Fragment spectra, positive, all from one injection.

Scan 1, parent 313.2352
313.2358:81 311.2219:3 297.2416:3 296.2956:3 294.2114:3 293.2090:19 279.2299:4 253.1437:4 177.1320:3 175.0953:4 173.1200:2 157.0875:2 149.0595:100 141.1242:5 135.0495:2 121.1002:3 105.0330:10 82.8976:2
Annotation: The ion is C16H34NaO4+. This ion alone may not settle the call. Retention 332 s.

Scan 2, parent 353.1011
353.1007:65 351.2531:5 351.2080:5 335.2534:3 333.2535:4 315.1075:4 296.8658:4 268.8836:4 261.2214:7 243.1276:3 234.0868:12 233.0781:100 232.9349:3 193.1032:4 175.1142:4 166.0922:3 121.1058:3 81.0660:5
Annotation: Ion C18H18NaO6+, likely [M+Na]+ of C18H18O6; structure open. A better scan would help confirm this. Confidence 0.87. Retention 327 s.
Peak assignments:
- 233.0781 C11H14NaO4+
- 353.1007 C18H18NaO6+ (precursor)
Structure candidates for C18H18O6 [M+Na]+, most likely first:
- 4-(2-hydroxybenzoyl)oxybutyl 2-hydroxybenzoate, O=C(OCCCCOC(=O)c1ccccc1O)c1ccccc1O (in silico) 0.12
- 3-(2-hydroxybenzoyl)oxybutyl 2-hydroxybenzoate, CC(CCOC(=O)c1ccccc1O)OC(=O)c1ccccc1O 0.04
- other 0.84

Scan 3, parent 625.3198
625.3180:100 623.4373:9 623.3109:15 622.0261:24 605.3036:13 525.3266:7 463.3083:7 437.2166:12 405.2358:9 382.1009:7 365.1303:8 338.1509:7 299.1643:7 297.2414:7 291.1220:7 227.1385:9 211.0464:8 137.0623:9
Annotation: Best ion formula, uncertain: C30H50NaO12+. A better scan would help confirm this. Retention 306 s.

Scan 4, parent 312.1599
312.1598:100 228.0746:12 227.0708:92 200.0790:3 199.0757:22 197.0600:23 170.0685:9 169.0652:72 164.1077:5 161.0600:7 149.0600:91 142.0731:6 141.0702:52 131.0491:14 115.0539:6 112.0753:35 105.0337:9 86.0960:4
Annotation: [M+H]+ of C19H21NO3; best candidate, uncertain: Piperettine, O=C(C=CC=CC=Cc1ccc2c(c1)OCO2)N1CCCCC1. Likely class: Benzodioxoles. Confidence 0.68. Retention 318 s.
Peak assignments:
- 86.0960 C5H12N+
- 105.0337 C7H5O+
- 112.0753 C6H10NO+
- 115.0539 C9H7+
- 131.0491 C9H7O+
- 141.0702 C11H9+
- 149.0600 C9H9O2+
- 161.0600 C10H9O2+
- 164.1077 C10H14NO+
- 169.0652 C12H9O+
- 197.0600 C13H9O2+
- 199.0757 C13H11O2+
- 227.0708 C14H11O3+
- 312.1598 C19H22NO3+ (precursor)
Structure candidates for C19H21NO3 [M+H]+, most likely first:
- Piperettine, O=C(C=CC=CC=Cc1ccc2c(c1)OCO2)N1CCCCC1 0.68
- other 0.32

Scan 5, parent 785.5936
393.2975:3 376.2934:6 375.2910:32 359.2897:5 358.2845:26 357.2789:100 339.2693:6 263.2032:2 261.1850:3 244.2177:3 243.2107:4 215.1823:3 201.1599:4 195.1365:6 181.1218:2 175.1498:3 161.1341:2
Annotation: The ion is C48H81O8+. A better scan would help confirm this. Confidence 0.96. Retention 292 s.
Peak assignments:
- 243.2107 C18H27+
- 339.2693 C24H35O+
- 357.2789 C24H37O2+
- 375.2910 C24H39O3+

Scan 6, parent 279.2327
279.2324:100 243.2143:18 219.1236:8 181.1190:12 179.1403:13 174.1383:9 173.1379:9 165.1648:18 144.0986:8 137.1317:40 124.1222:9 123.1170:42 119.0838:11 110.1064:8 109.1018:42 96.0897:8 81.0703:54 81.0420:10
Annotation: The ion is C18H31O2+. Retention 337 s.

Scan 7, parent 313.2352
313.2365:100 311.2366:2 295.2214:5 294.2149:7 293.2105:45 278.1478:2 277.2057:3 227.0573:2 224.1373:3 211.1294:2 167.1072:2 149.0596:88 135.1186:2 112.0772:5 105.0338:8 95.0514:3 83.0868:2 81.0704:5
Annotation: The ion is C16H34NaO4+. This ion alone may not settle the call. Retention 333 s.

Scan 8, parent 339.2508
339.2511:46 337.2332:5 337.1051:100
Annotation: Best ion formula, uncertain: C18H36NaO4+. Some main peaks are unassigned, so the spectrum may be mixed. Retention 328 s.

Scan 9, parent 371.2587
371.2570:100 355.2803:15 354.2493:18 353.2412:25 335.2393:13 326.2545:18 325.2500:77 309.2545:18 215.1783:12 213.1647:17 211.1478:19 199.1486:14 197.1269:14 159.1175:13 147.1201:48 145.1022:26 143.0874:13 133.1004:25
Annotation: The ion is C24H35O3+. Retention 300 s.

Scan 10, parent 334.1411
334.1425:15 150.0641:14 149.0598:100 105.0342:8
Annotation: [M+Na]+ of C19H21NO3; best candidate, uncertain: Piperettine, O=C(C=CC=CC=Cc1ccc2c(c1)OCO2)N1CCCCC1. Likely class: Benzodioxoles. This ion alone may not settle the call. Confidence 0.62. Retention 320 s.
Peak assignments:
- 105.0342 C7H5O+
- 149.0598 C9H9O2+
- 334.1425 C19H21NNaO3+ (precursor)

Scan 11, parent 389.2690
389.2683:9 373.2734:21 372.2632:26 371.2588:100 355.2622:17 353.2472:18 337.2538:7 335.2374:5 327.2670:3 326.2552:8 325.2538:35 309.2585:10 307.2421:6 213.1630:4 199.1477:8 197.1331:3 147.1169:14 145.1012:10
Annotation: [M+H]+ of C24H36O4; a weak lead is 3,12-Diketocholanic acid, CC(CCC(=O)O)C1CCC2C3CCC4CC(=O)CCC4(C)C3CC(=O)C12C or something close to it. Confidence 0.51. Retention 301 s.
Peak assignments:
- 145.1012 C11H13+
- 147.1169 C11H15+
- 199.1477 C15H19+
- 307.2421 C23H31+
- 309.2585 C23H33+
- 325.2538 C23H33O+
- 335.2374 C24H31O+
- 353.2472 C24H33O2+
- 371.2588 C24H35O3+
- 389.2683 C24H37O4+ (precursor)
Structure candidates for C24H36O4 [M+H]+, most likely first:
- 3,12-Diketocholanic acid, CC(CCC(=O)O)C1CCC2C3CCC4CC(=O)CCC4(C)C3CC(=O)C12C 0.32
- 7,12-Dioxo-5beta-cholan-24-oic acid, CC(CCC(=O)O)C1CCC2C3C(=O)CC4CCCCC4(C)C3CC(=O)C12C 0.05
- other 0.63

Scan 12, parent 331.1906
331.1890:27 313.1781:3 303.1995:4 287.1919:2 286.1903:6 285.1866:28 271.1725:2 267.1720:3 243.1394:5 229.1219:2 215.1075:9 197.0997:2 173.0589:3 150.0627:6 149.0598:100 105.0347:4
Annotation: [M+H]+ of C20H26O4; best candidate, uncertain: Carnosol, CC(C)c1cc2c(c(O)c1O)C13CCCC(C)(C)C1CC2OC3=O. Confidence 0.58. Retention 324 s.
Peak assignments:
- 149.0598 C9H9O2+
- 215.1075 C14H15O2+
- 331.1890 C20H27O4+ (precursor)
Structure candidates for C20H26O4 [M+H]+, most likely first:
- Carnosol, CC(C)c1cc2c(c(O)c1O)C13CCCC(C)(C)C1CC2OC3=O 0.58
- CC(C)c1cc(O)c2c(c1O)C1CC3C(C)(C)CCCC23C(=O)O1 0.13
- CC(C)C1=CC(=O)C2=C(CCC3C(C)(C(=O)O)CCCC23C)C1=O 0.06
- CC(C)c1c(O)cc2c(c1O)C1CC3C(C)(C)CCCC23C(=O)O1 0.05
- other 0.18

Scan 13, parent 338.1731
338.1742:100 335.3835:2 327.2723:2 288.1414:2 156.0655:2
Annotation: The ion is C19H25NNaO3+. This ion alone may not settle the call. Retention 326 s.

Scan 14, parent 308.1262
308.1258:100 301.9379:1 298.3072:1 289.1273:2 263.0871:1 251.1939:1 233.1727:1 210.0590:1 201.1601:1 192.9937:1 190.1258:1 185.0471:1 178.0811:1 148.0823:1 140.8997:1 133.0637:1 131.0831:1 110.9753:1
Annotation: The ion is C17H19NNaO3+. This ion alone may not settle the call. Retention 288 s.

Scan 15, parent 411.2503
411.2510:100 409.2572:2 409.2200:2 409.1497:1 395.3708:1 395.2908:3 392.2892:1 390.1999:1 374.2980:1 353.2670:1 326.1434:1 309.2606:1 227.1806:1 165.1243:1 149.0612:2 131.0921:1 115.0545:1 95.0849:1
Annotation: Best ion formula, uncertain: C24H36NaO4+. A better scan would help confirm this. Retention 301 s.

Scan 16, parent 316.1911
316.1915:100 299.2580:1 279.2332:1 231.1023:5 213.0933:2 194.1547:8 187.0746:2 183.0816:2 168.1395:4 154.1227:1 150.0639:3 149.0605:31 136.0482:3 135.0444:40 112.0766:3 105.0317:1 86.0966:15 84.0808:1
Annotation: [M+H]+ of C19H25NO3, probably piperettine, O=C(CCCCC=Cc1ccc2c(c1)OCO2)N1CCCCC1. Likely class: Benzodioxoles. Confidence 0.76. Retention 327 s.
Peak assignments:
- 86.0966 C5H12N+
- 112.0766 C6H10NO+
- 135.0444 C8H7O2+
- 149.0605 C9H9O2+
- 183.0816 C13H11O+
- 187.0746 C12H11O2+
- 194.1547 C12H20NO+
- 231.1023 C14H15O3+
- 316.1915 C19H26NO3+ (precursor)
Structure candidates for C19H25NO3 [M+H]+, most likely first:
- piperettine, O=C(CCCCC=Cc1ccc2c(c1)OCO2)N1CCCCC1 0.76
- other 0.24

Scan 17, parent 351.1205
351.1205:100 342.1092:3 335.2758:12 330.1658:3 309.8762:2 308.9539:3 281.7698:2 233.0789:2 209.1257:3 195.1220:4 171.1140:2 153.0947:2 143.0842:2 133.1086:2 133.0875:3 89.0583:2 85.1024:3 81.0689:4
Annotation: The ion is C19H20NaO5+. This ion alone may not settle the call. Retention 336 s.

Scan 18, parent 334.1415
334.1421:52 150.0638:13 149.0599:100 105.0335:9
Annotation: [M+Na]+ of C19H21NO3; best candidate, uncertain: Piperettine, O=C(C=CC=CC=Cc1ccc2c(c1)OCO2)N1CCCCC1. Likely class: Benzodioxoles. This ion alone may not settle the call. Confidence 0.62. Retention 322 s.
Peak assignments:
- 105.0335 C7H5O+
- 149.0599 C9H9O2+
- 334.1421 C19H21NNaO3+ (precursor)

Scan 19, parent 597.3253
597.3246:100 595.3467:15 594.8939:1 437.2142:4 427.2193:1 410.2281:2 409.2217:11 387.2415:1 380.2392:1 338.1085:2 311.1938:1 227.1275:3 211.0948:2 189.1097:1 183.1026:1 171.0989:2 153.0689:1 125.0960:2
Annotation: The ion is C29H50NaO11+. A better scan would help confirm this. Confidence 0.94. Retention 300 s.
Peak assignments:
- 125.0960 C8H13O+
- 171.0989 C7H16NaO3+
- 183.1026 C10H15O3+
- 211.0948 C9H16NaO4+
- 227.1275 C12H19O4+
- 409.2217 C22H33O7+
- 427.2193 C18H35O11+
- 437.2142 C21H34NaO8+
- 597.3246 C29H50NaO11+ (precursor)

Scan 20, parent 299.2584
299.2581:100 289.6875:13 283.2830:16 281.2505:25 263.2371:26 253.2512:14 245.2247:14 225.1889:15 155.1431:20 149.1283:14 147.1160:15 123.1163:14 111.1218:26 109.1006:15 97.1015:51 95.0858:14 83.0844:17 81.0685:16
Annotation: The ion is C18H35O3+. Retention 322 s.

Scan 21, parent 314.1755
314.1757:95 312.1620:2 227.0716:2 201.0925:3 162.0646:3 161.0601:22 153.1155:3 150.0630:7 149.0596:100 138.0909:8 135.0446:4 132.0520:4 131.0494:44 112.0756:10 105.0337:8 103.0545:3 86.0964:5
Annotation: The ion is C19H24NO3+. Likely class: Benzodioxoles. A better scan would help confirm this. Confidence 0.97. Retention 315 s.
Peak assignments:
- 86.0964 C5H12N+
- 105.0337 C7H5O+
- 112.0756 C6H10NO+
- 131.0494 C9H7O+
- 138.0909 C8H12NO+
- 149.0596 C9H9O2+
- 161.0601 C10H9O2+
- 314.1757 C19H24NO3+ (precursor)

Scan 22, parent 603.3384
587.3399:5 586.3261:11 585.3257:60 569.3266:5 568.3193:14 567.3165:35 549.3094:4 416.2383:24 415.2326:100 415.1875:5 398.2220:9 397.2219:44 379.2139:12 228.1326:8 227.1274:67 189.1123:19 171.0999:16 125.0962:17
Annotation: Best ion formula, uncertain: C30H51O12+. Retention 305 s.
Peak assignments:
- 125.0962 C8H13O+
- 189.1123 C9H17O4+
- 227.1274 C12H19O4+
- 397.2219 C21H33O7+
- 415.2326 C21H35O8+
- 567.3165 C30H47O10+
- 585.3257 C30H49O11+

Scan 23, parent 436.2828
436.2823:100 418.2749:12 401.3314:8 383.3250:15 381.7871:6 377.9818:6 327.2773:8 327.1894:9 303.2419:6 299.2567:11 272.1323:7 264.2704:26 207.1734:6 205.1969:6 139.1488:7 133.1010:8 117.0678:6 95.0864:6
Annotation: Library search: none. Formula: undetermined. Small ions: 139.1488 C10H19+, 133.1010 C10H13+. Retention 330 s.

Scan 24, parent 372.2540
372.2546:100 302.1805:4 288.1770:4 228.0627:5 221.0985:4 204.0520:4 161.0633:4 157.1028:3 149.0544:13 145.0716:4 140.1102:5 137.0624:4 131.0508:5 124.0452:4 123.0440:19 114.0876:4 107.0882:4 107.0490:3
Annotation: The ion is C23H34NO3+. A better scan would help confirm this. Retention 334 s.

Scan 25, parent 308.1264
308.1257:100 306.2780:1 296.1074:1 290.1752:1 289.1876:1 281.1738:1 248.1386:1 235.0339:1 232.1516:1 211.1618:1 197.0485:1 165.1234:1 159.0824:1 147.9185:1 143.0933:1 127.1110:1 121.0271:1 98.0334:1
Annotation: The ion is C17H19NNaO3+. This ion alone may not settle the call. Retention 289 s.

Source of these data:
Species: Homo sapiens
MS platform: maXis
Material: feces
Study: Danone fermentation study
Keywords: fecal, fermentation, fermented foods
